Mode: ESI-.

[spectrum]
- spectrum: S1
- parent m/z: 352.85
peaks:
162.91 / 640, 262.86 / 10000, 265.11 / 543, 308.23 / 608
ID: Likely inorganic or metal-containing ion. Confidence 0.65. Observed at 8.9 min. CE 35.

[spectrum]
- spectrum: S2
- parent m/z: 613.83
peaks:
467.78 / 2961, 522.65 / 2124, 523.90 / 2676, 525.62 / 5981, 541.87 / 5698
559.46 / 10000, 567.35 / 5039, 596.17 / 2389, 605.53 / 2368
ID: Likely inorganic or metal-containing ion. Confidence 0.65. The spectrum may be mixed. Observed at 6.8 min. CE 35.

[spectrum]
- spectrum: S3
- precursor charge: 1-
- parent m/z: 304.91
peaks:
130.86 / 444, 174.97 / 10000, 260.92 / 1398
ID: Likely inorganic or metal-containing ion. Confidence 0.65. Observed at 9.1 min. CE 35.

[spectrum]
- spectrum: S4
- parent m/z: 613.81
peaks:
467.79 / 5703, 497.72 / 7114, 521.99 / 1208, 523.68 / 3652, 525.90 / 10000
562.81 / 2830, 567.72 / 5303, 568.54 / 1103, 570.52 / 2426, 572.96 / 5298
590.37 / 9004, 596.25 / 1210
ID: Likely inorganic or metal-containing ion. Confidence 0.65. The spectrum may be mixed. Observed at 7.7 min. CE 35.

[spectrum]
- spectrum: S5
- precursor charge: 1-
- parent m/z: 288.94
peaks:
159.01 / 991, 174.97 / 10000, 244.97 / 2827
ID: Likely inorganic or metal-containing ion. Confidence 0.65. Observed at 9.2 min. CE 35.

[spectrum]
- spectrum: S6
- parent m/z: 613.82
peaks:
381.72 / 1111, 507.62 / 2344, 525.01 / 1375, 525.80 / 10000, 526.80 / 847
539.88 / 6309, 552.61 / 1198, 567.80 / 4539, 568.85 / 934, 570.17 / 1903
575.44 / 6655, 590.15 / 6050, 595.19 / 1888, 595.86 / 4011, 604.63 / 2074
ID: Likely inorganic or metal-containing ion. Confidence 0.65. The spectrum may be mixed. Observed at 7.2 min. CE 35.

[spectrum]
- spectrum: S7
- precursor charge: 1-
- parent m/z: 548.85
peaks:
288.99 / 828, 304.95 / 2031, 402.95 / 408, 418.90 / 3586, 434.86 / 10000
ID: Likely inorganic or metal-containing ion. Confidence 0.80. Observed at 9.2 min. CE 35.

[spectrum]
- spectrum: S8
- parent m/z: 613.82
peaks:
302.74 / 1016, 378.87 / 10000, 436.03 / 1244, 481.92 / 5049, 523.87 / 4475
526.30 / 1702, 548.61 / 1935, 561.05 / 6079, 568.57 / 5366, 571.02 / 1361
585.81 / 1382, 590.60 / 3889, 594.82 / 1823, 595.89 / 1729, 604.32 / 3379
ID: Likely inorganic or metal-containing ion. Confidence 0.65. Observed at 8.5 min. CE 35.

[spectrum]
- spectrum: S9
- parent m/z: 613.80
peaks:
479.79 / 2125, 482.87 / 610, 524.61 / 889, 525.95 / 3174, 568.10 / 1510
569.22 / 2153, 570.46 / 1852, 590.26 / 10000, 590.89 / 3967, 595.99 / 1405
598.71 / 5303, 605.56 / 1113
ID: Likely inorganic or metal-containing ion. Confidence 0.65. The spectrum may be mixed. Observed at 8.4 min. CE 35.

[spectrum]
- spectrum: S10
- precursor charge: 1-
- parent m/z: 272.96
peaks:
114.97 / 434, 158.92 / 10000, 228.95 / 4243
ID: Likely inorganic or metal-containing ion. Confidence 0.65. Observed at 9.1 min. CE 35.

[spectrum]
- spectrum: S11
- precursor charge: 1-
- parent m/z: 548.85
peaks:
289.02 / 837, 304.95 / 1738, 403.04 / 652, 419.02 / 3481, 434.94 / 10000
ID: Likely inorganic or metal-containing ion. This scan alone may not settle the call. Confidence 0.78. Observed at 9.2 min. CE 35.

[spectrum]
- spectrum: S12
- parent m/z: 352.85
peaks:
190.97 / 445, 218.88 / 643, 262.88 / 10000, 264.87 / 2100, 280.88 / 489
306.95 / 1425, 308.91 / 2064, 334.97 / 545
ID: Likely inorganic or metal-containing ion. Confidence 0.65. Observed at 7.9 min. CE 35.

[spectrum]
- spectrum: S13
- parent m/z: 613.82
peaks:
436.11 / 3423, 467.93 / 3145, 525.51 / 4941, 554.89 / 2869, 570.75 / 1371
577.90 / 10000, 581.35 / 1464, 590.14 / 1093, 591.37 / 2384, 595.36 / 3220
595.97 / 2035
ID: Likely inorganic or metal-containing ion. Confidence 0.65. The spectrum may be mixed. Observed at 8.1 min. CE 35.

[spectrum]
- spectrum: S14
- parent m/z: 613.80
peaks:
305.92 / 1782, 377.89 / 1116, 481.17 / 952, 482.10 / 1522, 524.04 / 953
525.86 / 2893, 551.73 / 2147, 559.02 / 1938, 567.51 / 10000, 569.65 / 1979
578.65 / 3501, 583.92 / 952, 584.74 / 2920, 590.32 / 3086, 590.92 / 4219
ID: Likely inorganic or metal-containing ion. Confidence 0.65. The spectrum may be mixed. Observed at 6.4 min. CE 35.

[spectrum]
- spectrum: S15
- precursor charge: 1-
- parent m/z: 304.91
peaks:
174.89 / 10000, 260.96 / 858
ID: Likely inorganic or metal-containing ion. Confidence 0.65. Observed at 9.2 min. CE 35.

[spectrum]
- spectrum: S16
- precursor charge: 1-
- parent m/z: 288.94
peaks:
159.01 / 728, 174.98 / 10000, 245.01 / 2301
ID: Likely inorganic or metal-containing ion. This scan alone may not settle the call. Confidence 0.78. Observed at 9.1 min. CE 35.

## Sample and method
Listed for the study as a whole: food metagenome, blank sample
MS platform: LTQ-FT (Thermo Fisher Scientific)
This injection: organism: food metagenome; food: Yogurt
Title: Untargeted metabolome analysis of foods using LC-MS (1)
